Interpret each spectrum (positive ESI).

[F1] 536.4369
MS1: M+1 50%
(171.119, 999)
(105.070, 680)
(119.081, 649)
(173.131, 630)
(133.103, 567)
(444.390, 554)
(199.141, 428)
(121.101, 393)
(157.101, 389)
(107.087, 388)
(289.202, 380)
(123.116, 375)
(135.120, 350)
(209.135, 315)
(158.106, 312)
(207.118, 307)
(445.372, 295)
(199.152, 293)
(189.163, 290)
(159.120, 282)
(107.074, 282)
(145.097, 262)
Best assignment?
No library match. Formula: undetermined. Neutral losses: C3H9NO2 to 445.372. By mass alone: 107.087 C8H11+. Elutes at 7.8 min. CE 20.

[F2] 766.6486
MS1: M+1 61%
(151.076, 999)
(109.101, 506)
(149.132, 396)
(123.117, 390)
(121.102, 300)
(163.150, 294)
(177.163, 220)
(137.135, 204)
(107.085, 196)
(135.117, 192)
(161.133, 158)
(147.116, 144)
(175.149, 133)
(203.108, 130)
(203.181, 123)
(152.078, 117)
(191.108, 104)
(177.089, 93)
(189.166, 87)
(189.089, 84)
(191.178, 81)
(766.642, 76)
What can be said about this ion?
Ion C53H84NO2+, likely [M+NH4]+ of C53H80O2; structure open. Elutes at 7.8 min. CE 20.
Annotated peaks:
  m/z 766.642 C53H84NO2+ (precursor)
  m/z 203.181 C15H23+
  m/z 203.108 C13H15O2+
  m/z 191.178 C14H23+
  m/z 191.108 C12H15O2+
  m/z 189.089 C12H13O2+
  m/z 177.163 C13H21+
  m/z 175.149 C13H19+
  m/z 161.133 C12H17+
  m/z 151.076 C9H11O2+
  m/z 149.132 C11H17+
  m/z 147.116 C11H15+
  m/z 135.117 C10H15+
  m/z 123.117 C9H15+
  m/z 121.102 C9H13+
  m/z 109.101 C8H13+
  m/z 107.085 C8H11+
Chance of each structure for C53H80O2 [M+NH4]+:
  Plastoquinone, CC(C)=CCCC(C)=CCCC(C)=CCCC(C)=CCCC(C)=CCCC(C)=CCCC(C)=CCCC(C)=CCCC(C)=CCC1=CC(=O)C(C)=C(C)C1=O 0.46
  CC(C)=CCCC(C)=CCCC(C)=CCCC(C)=CCCC(C)=CCCC=C(C)CCC(C)=CCCC(C)=CCCC(C)=CCC1=CC(=O)C(C)=C(C)C1=O 0.04
  something else 0.50

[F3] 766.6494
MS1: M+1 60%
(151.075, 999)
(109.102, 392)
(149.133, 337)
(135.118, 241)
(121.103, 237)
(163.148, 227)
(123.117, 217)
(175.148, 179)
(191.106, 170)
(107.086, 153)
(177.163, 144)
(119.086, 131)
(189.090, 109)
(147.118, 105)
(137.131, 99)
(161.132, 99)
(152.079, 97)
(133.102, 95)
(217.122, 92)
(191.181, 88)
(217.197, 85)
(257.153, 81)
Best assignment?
Ion C53H84NO2+, likely [M+NH4]+ of C53H80O2; structure open. Elutes at 7.8 min. CE 20.
Annotated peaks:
  m/z 257.153 C17H21O2+
  m/z 217.197 C16H25+
  m/z 217.122 C14H17O2+
  m/z 191.181 C14H23+
  m/z 191.106 C12H15O2+
  m/z 189.090 C12H13O2+
  m/z 177.163 C13H21+
  m/z 175.148 C13H19+
  m/z 163.148 C12H19+
  m/z 161.132 C12H17+
  m/z 151.075 C9H11O2+
  m/z 149.133 C11H17+
  m/z 147.118 C11H15+
  m/z 137.131 C10H17+
  m/z 135.118 C10H15+
  m/z 133.102 C10H13+
  m/z 123.117 C9H15+
  m/z 121.103 C9H13+
  m/z 119.086 C9H11+
  m/z 109.102 C8H13+
  m/z 107.086 C8H11+
Chance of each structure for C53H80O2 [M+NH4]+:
  Plastoquinone, CC(C)=CCCC(C)=CCCC(C)=CCCC(C)=CCCC(C)=CCCC(C)=CCCC(C)=CCCC(C)=CCCC(C)=CCC1=CC(=O)C(C)=C(C)C1=O 0.46
  CC(C)=CCCC(C)=CCCC(C)=CCCC(C)=CCCC(C)=CCCC=C(C)CCC(C)=CCCC(C)=CCCC(C)=CCC1=CC(=O)C(C)=C(C)C1=O 0.04
  something else 0.50

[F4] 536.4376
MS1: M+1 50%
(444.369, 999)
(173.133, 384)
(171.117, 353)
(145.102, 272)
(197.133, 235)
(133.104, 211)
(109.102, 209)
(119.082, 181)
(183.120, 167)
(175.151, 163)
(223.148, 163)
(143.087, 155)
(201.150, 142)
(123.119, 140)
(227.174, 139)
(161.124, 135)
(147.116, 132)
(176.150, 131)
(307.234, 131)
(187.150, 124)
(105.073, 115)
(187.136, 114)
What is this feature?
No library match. Formula: undetermined. By mass alone: 123.119 C9H15+, 109.102 C8H13+. Elutes at 7.8 min. CE 20.

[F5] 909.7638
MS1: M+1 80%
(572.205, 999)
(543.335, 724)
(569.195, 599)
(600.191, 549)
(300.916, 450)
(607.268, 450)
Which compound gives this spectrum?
Ion formula C57H101N2O6+; adduct and structure open. Another ion of the same compound would help confirm this. Much of the strong signal is not assigned to this ion. Elutes at 7.7 min. CE 20.

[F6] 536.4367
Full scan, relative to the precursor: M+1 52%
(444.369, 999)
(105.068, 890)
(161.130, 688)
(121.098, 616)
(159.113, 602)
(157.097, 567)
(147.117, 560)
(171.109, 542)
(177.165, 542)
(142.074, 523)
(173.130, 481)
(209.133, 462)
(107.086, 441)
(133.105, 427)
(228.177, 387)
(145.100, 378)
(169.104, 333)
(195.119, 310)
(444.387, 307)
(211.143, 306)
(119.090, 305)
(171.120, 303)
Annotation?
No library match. Formula: undetermined. By mass alone: 147.117 C11H15+, 107.086 C8H11+. Elutes at 7.7 min. CE 20.

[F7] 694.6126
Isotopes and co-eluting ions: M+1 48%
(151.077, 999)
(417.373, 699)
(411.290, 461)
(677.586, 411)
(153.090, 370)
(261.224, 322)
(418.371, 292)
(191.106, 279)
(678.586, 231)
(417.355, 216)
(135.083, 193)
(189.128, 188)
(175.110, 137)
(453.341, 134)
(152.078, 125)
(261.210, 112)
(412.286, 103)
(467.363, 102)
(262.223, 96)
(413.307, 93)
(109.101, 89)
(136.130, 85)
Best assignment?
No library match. Formula: undetermined. Neutral losses: NH3 to 677.586. Elutes at 7.7 min. CE 20.

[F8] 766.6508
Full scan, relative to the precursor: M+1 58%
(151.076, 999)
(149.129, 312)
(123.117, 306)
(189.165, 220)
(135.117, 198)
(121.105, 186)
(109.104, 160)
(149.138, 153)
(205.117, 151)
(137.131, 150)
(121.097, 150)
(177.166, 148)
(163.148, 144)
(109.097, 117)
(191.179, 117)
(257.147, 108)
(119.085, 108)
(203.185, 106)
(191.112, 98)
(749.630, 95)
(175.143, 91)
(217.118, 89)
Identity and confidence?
Ion C53H84NO2+, likely [M+NH4]+ of C53H80O2; structure open. This scan alone may not settle the call. Elutes at 7.8 min. CE 20.
Annotated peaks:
  m/z 749.630 C53H81O2+ (loss of NH3)
  m/z 191.179 C14H23+
  m/z 189.165 C14H21+
  m/z 163.148 C12H19+
  m/z 151.076 C9H11O2+
  m/z 137.131 C10H17+
  m/z 135.117 C10H15+
  m/z 123.117 C9H15+
  m/z 119.085 C9H11+
Chance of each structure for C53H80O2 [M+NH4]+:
  Plastoquinone, CC(C)=CCCC(C)=CCCC(C)=CCCC(C)=CCCC(C)=CCCC(C)=CCCC(C)=CCCC(C)=CCCC(C)=CCC1=CC(=O)C(C)=C(C)C1=O 0.33
  CC(C)=CCCC(C)=CCCC(C)=CCCC(C)=CCCC(C)=CCCC=C(C)CCC(C)=CCCC(C)=CCCC(C)=CCC1=CC(=O)C(C)=C(C)C1=O 0.03
  something else 0.64

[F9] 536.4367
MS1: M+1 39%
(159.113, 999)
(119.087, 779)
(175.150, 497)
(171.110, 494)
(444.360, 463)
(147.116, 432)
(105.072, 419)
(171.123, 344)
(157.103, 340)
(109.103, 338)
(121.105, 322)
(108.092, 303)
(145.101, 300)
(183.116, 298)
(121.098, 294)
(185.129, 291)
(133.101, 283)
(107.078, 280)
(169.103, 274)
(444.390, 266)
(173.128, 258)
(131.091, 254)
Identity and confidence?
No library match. Formula: undetermined. By mass alone: 109.103 C8H13+. Elutes at 7.8 min. CE 20.

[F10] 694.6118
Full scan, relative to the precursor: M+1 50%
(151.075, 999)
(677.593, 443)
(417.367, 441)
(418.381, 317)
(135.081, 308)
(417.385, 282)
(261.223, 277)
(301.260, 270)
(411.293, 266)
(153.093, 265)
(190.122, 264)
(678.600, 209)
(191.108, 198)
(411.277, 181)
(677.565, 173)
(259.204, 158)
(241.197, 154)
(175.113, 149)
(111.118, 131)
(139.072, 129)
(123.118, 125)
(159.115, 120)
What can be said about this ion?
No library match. Formula: undetermined. By mass alone: 123.118 C9H15+, 111.118 C8H15+. Elutes at 7.7 min. CE 20.

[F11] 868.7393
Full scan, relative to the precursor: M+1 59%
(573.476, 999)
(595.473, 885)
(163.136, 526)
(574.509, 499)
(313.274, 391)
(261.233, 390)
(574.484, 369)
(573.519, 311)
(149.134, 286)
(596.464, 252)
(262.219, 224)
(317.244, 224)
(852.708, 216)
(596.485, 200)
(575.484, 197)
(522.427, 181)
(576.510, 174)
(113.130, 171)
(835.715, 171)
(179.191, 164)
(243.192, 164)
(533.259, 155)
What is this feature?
Ion formula probably C55H98NO6+. Class: Glycerolipids. Elutes at 7.8 min. CE 20.
Annotated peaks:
  m/z 852.708 C54H94NO6+ (loss of CH4)
  m/z 596.485 C35H66NO6+
  m/z 596.464 C38H62NO4+
  m/z 595.473 C39H63O4+
  m/z 576.510 C40H66NO+
  m/z 574.484 C36H64NO4+
  m/z 573.519 C38H69O3+
  m/z 522.427 C35H56NO2+
  m/z 317.244 C21H33O2+
  m/z 313.274 C19H37O3+
  m/z 262.219 C17H28NO+
  m/z 149.134 C11H17+

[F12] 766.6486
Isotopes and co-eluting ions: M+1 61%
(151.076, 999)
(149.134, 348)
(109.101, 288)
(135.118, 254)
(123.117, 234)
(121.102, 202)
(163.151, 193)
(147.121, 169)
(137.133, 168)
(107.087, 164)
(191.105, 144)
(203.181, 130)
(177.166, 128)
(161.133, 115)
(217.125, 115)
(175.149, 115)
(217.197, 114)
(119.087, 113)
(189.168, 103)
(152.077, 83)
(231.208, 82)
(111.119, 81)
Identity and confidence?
Ion C53H84NO2+, likely [M+NH4]+ of C53H80O2; structure open. Elutes at 7.9 min. CE 20.
Annotated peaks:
  m/z 217.197 C16H25+
  m/z 217.125 C14H17O2+
  m/z 203.181 C15H23+
  m/z 191.105 C12H15O2+
  m/z 175.149 C13H19+
  m/z 161.133 C12H17+
  m/z 151.076 C9H11O2+
  m/z 149.134 C11H17+
  m/z 137.133 C10H17+
  m/z 135.118 C10H15+
  m/z 123.117 C9H15+
  m/z 121.102 C9H13+
  m/z 109.101 C8H13+
  m/z 107.087 C8H11+
Chance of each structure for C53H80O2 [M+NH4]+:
  Plastoquinone, CC(C)=CCCC(C)=CCCC(C)=CCCC(C)=CCCC(C)=CCCC(C)=CCCC(C)=CCCC(C)=CCCC(C)=CCC1=CC(=O)C(C)=C(C)C1=O 0.46
  CC(C)=CCCC(C)=CCCC(C)=CCCC(C)=CCCC(C)=CCCC=C(C)CCC(C)=CCCC(C)=CCCC(C)=CCC1=CC(=O)C(C)=C(C)C1=O 0.04
  something else 0.50

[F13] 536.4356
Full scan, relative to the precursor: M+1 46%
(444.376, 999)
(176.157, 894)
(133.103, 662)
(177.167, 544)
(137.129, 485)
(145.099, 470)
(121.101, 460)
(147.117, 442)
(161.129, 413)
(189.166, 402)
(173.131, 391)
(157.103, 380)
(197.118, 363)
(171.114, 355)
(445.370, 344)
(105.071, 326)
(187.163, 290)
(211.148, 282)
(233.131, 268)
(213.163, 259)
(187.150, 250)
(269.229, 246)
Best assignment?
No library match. Formula: undetermined. Neutral losses: C3H9NO2 to 445.370. By mass alone: 147.117 C11H15+. Elutes at 7.8 min. CE 20.

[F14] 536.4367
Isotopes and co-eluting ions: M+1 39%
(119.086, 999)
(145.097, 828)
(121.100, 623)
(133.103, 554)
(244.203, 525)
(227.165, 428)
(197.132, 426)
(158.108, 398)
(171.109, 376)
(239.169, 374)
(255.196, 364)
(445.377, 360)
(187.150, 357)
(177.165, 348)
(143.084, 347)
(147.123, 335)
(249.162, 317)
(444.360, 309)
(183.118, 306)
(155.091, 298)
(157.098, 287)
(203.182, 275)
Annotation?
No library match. Formula: undetermined. Neutral losses: C3H9NO2 to 445.377. By mass alone: 119.086 C9H11+. Elutes at 7.8 min. CE 20.

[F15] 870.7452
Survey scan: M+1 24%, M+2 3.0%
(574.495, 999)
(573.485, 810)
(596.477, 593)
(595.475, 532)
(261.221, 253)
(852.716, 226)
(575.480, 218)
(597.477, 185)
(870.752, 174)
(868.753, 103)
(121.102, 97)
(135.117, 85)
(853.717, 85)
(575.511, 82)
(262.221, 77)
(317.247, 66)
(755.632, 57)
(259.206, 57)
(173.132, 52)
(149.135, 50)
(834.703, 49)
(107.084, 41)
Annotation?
Ion formula C55H98NO6+; adduct and structure open. Class: Glycerolipids. What was isolated is the M+2 isotope of that ion. Elutes at 7.7 min. CE 20.

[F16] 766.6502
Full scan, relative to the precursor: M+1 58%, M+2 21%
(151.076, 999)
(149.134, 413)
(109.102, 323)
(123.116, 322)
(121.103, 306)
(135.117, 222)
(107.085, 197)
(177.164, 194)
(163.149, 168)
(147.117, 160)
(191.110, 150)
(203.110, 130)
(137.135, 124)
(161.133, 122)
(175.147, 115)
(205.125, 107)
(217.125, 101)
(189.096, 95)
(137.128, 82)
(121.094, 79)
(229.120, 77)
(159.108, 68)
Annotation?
Ion C53H84NO2+, likely [M+NH4]+ of C53H80O2; structure open. Elutes at 7.8 min. CE 20.
Annotated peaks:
  m/z 229.120 C15H17O2+
  m/z 217.125 C14H17O2+
  m/z 177.164 C13H21+
  m/z 175.147 C13H19+
  m/z 163.149 C12H19+
  m/z 161.133 C12H17+
  m/z 151.076 C9H11O2+
  m/z 149.134 C11H17+
  m/z 147.117 C11H15+
  m/z 135.117 C10H15+
  m/z 123.116 C9H15+
  m/z 109.102 C8H13+
  m/z 107.085 C8H11+
Chance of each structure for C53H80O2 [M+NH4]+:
  Plastoquinone, CC(C)=CCCC(C)=CCCC(C)=CCCC(C)=CCCC(C)=CCCC(C)=CCCC(C)=CCCC(C)=CCCC(C)=CCC1=CC(=O)C(C)=C(C)C1=O 0.46
  CC(C)=CCCC(C)=CCCC(C)=CCCC(C)=CCCC(C)=CCCC=C(C)CCC(C)=CCCC(C)=CCCC(C)=CCC1=CC(=O)C(C)=C(C)C1=O 0.04
  something else 0.50

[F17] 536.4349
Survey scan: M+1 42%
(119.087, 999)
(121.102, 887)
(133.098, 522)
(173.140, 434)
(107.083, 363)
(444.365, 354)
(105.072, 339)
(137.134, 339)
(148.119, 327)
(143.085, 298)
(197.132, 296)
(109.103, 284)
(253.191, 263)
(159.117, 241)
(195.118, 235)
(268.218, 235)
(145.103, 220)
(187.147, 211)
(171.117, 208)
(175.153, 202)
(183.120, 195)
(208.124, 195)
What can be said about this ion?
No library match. Formula: undetermined. By mass alone: 137.134 C10H17+, 121.102 C9H13+. Elutes at 7.9 min. CE 20.

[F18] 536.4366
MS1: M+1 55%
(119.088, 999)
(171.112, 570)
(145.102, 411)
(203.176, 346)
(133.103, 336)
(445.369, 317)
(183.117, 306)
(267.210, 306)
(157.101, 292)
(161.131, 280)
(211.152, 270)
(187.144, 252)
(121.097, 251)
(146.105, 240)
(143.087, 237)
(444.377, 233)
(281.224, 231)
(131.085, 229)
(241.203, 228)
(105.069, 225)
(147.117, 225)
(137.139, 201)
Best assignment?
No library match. Formula: undetermined. By mass alone: 147.117 C11H15+. Elutes at 7.7 min. CE 20.

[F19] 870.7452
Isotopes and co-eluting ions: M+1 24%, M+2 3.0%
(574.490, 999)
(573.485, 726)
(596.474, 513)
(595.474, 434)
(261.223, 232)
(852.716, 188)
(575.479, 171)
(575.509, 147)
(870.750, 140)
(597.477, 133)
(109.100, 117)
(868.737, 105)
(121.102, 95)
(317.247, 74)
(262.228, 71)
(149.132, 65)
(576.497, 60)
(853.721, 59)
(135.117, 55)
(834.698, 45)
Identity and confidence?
Ion formula C55H100NO6+; adduct and structure open. Class: Glycerolipids. This scan alone may not settle the call. Elutes at 7.7 min. CE 20.
Annotated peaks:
  m/z 870.750 C55H100NO6+ (precursor)
  m/z 575.509 C37H67O4+
  m/z 573.485 C37H65O4+
  m/z 317.247 C21H33O2+
  m/z 261.223 C18H29O+
  m/z 149.132 C11H17+
  m/z 135.117 C10H15+
  m/z 121.102 C9H13+
  m/z 109.100 C8H13+

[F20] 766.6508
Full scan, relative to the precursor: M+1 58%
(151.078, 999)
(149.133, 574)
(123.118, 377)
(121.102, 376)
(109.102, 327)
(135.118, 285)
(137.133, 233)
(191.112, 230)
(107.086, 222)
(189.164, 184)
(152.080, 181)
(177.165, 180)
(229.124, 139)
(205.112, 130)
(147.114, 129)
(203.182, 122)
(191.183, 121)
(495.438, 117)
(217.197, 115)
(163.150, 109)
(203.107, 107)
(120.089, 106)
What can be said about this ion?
Ion C53H84NO2+, likely [M+NH4]+ of C53H80O2; structure open. Elutes at 7.8 min. CE 20.
Annotated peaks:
  m/z 229.124 C15H17O2+
  m/z 217.197 C16H25+
  m/z 203.107 C13H15O2+
  m/z 189.164 C14H21+
  m/z 177.165 C13H21+
  m/z 163.150 C12H19+
  m/z 149.133 C11H17+
  m/z 137.133 C10H17+
  m/z 135.118 C10H15+
  m/z 123.118 C9H15+
  m/z 121.102 C9H13+
  m/z 109.102 C8H13+
  m/z 107.086 C8H11+
Chance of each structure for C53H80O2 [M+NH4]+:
  Plastoquinone, CC(C)=CCCC(C)=CCCC(C)=CCCC(C)=CCCC(C)=CCCC(C)=CCCC(C)=CCCC(C)=CCCC(C)=CCC1=CC(=O)C(C)=C(C)C1=O 0.46
  CC(C)=CCCC(C)=CCCC(C)=CCCC(C)=CCCC(C)=CCCC=C(C)CCC(C)=CCCC(C)=CCCC(C)=CCC1=CC(=O)C(C)=C(C)C1=O 0.04
  something else 0.50

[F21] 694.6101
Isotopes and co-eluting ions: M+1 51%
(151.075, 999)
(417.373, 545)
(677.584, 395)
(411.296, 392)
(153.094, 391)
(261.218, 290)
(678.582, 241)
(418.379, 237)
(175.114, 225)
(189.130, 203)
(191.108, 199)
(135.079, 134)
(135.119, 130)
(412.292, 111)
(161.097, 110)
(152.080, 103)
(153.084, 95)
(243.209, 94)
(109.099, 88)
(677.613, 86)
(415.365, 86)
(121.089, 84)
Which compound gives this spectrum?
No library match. Formula: undetermined. Neutral losses: NH3 to 677.584. By mass alone: 135.119 C10H15+. Elutes at 7.7 min. CE 20.

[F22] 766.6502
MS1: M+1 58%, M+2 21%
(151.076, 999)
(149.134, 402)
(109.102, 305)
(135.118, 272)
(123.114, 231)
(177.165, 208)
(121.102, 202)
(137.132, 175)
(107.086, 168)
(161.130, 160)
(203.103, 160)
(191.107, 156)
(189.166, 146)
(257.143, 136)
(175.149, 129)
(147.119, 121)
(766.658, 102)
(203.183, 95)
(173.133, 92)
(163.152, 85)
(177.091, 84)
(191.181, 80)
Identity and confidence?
Ion C53H84NO2+, likely [M+NH4]+ of C53H80O2; structure open. Elutes at 7.8 min. CE 20.
Annotated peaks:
  m/z 766.658 C53H84NO2+ (precursor)
  m/z 191.181 C14H23+
  m/z 191.107 C12H15O2+
  m/z 177.165 C13H21+
  m/z 177.091 C11H13O2+
  m/z 175.149 C13H19+
  m/z 173.133 C13H17+
  m/z 151.076 C9H11O2+
  m/z 149.134 C11H17+
  m/z 137.132 C10H17+
  m/z 135.118 C10H15+
  m/z 121.102 C9H13+
  m/z 109.102 C8H13+
  m/z 107.086 C8H11+
Chance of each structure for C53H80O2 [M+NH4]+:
  Plastoquinone, CC(C)=CCCC(C)=CCCC(C)=CCCC(C)=CCCC(C)=CCCC(C)=CCCC(C)=CCCC(C)=CCCC(C)=CCC1=CC(=O)C(C)=C(C)C1=O 0.46
  CC(C)=CCCC(C)=CCCC(C)=CCCC(C)=CCCC(C)=CCCC=C(C)CCC(C)=CCCC(C)=CCCC(C)=CCC1=CC(=O)C(C)=C(C)C1=O 0.04
  something else 0.50

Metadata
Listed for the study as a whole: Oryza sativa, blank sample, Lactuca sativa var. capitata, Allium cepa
MS platform: Waters Xevo G2 Q-Tof
This injection: tissue: pericarp; organism: Cucurbita pepo var. melopepo
Dataset: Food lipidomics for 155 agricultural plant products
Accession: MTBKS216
